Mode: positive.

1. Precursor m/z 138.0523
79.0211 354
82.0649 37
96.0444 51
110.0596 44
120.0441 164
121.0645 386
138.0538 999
Small ions: 96.0444 C5H6NO+, 82.0649 C5H8N+. tR 0.9 min.

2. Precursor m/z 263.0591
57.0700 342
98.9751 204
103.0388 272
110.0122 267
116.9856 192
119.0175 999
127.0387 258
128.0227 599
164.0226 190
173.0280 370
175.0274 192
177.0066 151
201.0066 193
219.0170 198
Small ions: 127.0387 C6H7O3+, 103.0388 C4H7O3+, 57.0700 C4H9+. tR 1.5 min.

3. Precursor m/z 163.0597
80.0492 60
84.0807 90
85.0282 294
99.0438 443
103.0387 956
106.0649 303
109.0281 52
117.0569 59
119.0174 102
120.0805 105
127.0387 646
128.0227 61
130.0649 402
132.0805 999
Mass differences fit 2 H2O to 127.0387, C2H4O2 to 103.0387, CH2O2 + H2O to 99.0438. Small ions: 103.0387 C4H7O3+, 99.0438 C5H7O2+, 85.0282 C4H5O2+, 84.0807 C5H10N+, 80.0492 C5H6N+. tR 1.5 min.

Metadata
Organism: Nicotiana benthamiana
Instrument: Q Exactive
Preparation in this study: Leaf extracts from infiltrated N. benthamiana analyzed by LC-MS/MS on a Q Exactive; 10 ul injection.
Sample metadata: treatment: cinnamic acid-d6 injection; material: leaf; genotype: expressing PmSPS1, PmSPS2 and PmOMT4
Study: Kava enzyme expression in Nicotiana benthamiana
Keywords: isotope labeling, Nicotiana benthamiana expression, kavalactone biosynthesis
